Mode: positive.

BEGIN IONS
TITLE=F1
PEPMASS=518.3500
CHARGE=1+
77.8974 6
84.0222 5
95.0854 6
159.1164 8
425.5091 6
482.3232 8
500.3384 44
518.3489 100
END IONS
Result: Mass differences fit H2O to 500.3384. Small ions: 159.1164 C12H15+, 95.0854 C7H11+. Retention 293 s.

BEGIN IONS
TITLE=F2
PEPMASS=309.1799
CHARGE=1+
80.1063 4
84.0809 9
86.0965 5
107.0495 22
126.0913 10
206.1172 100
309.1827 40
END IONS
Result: Formula candidates: C16H25N2O4+ 0.73. Top candidate: [M+H]+ of C16H24N2O4. Under C16H25N2O4+: fragments: 206.1172 C12H16NO2+, 126.0913 C7H12NO+, 107.0495 C7H7O+, 86.0965 C5H12N+, 84.0809 C5H10N+. Retention 53 s.

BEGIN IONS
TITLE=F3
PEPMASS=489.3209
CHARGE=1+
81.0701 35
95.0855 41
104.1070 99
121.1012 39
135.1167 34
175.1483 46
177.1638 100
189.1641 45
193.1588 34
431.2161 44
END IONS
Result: Small ions: 135.1167 C10H15+, 121.1012 C9H13+, 104.1070 C5H14NO+, 95.0855 C7H11+, 81.0701 C6H9+. Often a marker: 104.1070 (choline); isomers are possible. Retention 339 s.

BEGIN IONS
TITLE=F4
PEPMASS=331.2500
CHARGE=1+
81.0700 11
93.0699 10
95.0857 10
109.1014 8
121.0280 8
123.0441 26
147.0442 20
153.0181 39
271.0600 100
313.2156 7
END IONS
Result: Small ions: 123.0441 C7H7O2+, 109.1014 C8H13+, 95.0857 C7H11+, 93.0699 C7H9+, 81.0700 C6H9+. Retention 216 s.

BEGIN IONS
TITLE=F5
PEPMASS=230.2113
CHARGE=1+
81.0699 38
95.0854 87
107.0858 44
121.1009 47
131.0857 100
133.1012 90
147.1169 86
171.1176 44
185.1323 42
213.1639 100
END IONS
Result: C13H28NO2+; most likely C13H24O2 as [M+NH4]+. No structure assigned. Some main peaks are unassigned, so the spectrum may be mixed. Retention 267 s.

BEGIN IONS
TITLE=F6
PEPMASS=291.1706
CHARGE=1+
81.0699 3
93.0697 3
109.0647 5 C7H9O+ (C9H14N2O2 lost)
131.0854 3
135.0802 11 C9H11O+ (C7H12N2O2 lost)
149.0962 3
166.0862 100 C9H12NO2+ (C7H11NO lost)
167.0895 4
217.1588 4
273.1850 5
END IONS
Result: Best ion formula, uncertain: C16H23N2O3+. Retention 182 s.

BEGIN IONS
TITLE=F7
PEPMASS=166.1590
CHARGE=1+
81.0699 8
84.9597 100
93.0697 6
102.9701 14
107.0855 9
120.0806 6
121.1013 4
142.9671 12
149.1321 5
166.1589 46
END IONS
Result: Composition C11H20N+; not identified further. May be an in-source fragment. Some main peaks are unassigned, so the spectrum may be mixed. Retention 239 s.

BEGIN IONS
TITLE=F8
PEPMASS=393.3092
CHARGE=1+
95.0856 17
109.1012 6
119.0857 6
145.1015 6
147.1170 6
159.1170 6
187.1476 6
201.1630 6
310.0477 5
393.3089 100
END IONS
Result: Small ions: 159.1170 C12H15+, 147.1170 C11H15+, 145.1015 C11H13+, 119.0857 C9H11+, 109.1012 C8H13+, 95.0856 C7H11+. Formula candidates: C23H41N2O3+ 0.35. Retention 421 s.

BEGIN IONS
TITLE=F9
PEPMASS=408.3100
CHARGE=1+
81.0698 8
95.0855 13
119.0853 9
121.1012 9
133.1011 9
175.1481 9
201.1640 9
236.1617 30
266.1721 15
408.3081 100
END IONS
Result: Small ions: 133.1011 C10H13+, 121.1012 C9H13+, 119.0853 C9H11+, 95.0855 C7H11+, 81.0698 C6H9+. Retention 363 s.

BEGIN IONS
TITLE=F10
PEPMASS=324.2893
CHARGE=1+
57.0703 19 C4H9+
67.0545 27 C5H7+
81.0699 44 C6H9+
83.0856 19 C6H11+
95.0855 54 C7H11+
109.1010 36 C8H13+
121.1013 22 C9H13+
264.2680 100 C18H34N+ (C2H4O2 lost)
293.2099 28
307.2629 31 C20H35O2+ (NH3 lost)
END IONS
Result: Probably Cer 20:1;O2, C20H39NO3, as [M+H-H2O]+. Retention 412 s.

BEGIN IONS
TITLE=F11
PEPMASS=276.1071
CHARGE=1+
84.0444 26 C4H6NO+ (C7H12O6 lost)
84.0808 12 C5H10N+ (C6H8O7 lost)
86.0964 12 C5H12N+ (C6H6O7 lost)
126.0548 45 C6H8NO2+ (C5H10O5 lost)
138.0548 100 C7H8NO2+ (C4H10O5 lost)
144.0654 21 C6H10NO3+ (C5H8O4 lost)
168.0654 15 C8H10NO3+ (C3H8O4 lost)
186.0758 8 C8H12NO4+ (C3H6O3 lost)
230.1383 17
258.1332 14
END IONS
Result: [M+H-H2O]+ of C11H19NO8, probably N-Acetylmuramic Acid, CC(=O)NC1C(O)OC(CO)C(O)C1OC(C)C(=O)O. Likely class: Organooxygen compounds. Retention 22 s.
Possible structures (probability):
- N-Acetylmuramic Acid, CC(=O)NC1C(O)OC(CO)C(O)C1OC(C)C(=O)O as [M+H-H2O]+ (0.70)
- CC(O)=NC1C2OCC(O2)C(O)C1OC(C)C(=O)O as [M+H]+ (0.17)
- other (0.13)

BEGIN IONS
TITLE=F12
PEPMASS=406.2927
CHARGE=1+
81.0187 100 CH5O4+
94.0263 61 C3H5NNaO+
113.0084 10
150.0890 13 C7H13NNaO+
164.1043 11 C8H15NNaO+
178.1204 10 C9H17NNaO+
222.1457 10 C11H21NNaO2+ (C11H20O2 lost)
364.2822 9 C20H39NNaO3+ (C2H2O lost)
388.2832 10 C22H39NNaO3+ (H2O lost)
406.2931 23 C22H41NNaO4+ precursor
END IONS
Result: C22H41NNaO4+; most likely C22H41NO4 as [M+Na]+. No structure assigned. Retention 411 s.

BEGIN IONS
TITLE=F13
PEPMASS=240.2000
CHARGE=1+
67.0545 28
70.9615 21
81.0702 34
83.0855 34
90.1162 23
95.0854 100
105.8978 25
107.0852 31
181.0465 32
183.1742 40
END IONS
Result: Not annotated. Retention 294 s.

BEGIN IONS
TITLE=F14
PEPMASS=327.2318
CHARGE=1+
81.0700 14 C6H9+
93.0701 12 C7H9+
95.0159 13
109.1011 13 C8H13+
117.0700 14 C9H9+
121.1011 19 C9H13+
157.1013 12 C12H13+ (C10H18O2 lost)
173.1327 12 C13H17+ (C9H14O2 lost)
233.0365 31
327.2315 100 C22H31O2+ precursor
END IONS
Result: Best ion formula, uncertain: C22H31O2+. Retention 377 s.

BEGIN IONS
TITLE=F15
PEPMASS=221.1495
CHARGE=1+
72.0810 100 C4H10N+ (C5H11NO4 lost)
74.0602 19 C3H8NO+ (C6H13NO3 lost)
84.0807 20 C5H10N+ (C4H11NO4 lost)
126.0548 23 C6H8NO2+ (C3H13NO2 lost)
131.0005 28
138.0548 24
149.0112 48
186.1122 26 C9H16NO3+ (H2O + NH3 lost)
198.9851 30
204.1230 20 C9H18NO4+ (NH3 lost)
END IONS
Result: C9H21N2O4+; most likely C9H20N2O4 as [M+H]+. No structure assigned. Retention 16 s.
Possible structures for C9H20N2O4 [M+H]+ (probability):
- NCCCCNCC(=O)C(O)C(O)CO (in silico) (0.13)
- NCCCCNCC1(O)OCC(O)C1O (in silico) (0.03)
- other (0.84)

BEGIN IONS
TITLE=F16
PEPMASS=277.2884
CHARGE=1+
67.0545 38 C5H7+
79.0544 32 C6H7+ (C14H30 lost)
81.0701 45 C6H9+ (C14H28 lost)
93.0699 43 C7H9+ (C13H28 lost)
95.0855 58 C7H11+ (C13H26 lost)
107.0855 36 C8H11+ (C12H26 lost)
109.1011 25 C8H13+ (C12H24 lost)
121.1011 100 C9H13+ (C11H24 lost)
135.1166 64 C10H15+ (C10H22 lost)
149.1331 25 C11H17+ (C9H20 lost)
END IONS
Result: Best ion formula, uncertain: C20H37+. Retention 428 s.

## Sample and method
Organism or sample type: Mus musculus
Mass spectrometer: Q Exactive
Study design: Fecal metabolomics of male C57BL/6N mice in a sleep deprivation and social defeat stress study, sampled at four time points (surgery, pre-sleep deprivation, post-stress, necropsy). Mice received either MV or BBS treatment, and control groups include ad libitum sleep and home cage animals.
Sample metadata: latitude and longitude as deposited: 42.06 N, 87.67 W; sleep: sleep deprivation; treatment: BBS (control); extract: methanol-water (1:1); time: pre sleep deprivation; strain: C57BL/6N; material: stool; method: C18 reverse phase, positive mode, Q Exactive
Title: ONR Primary - Stool
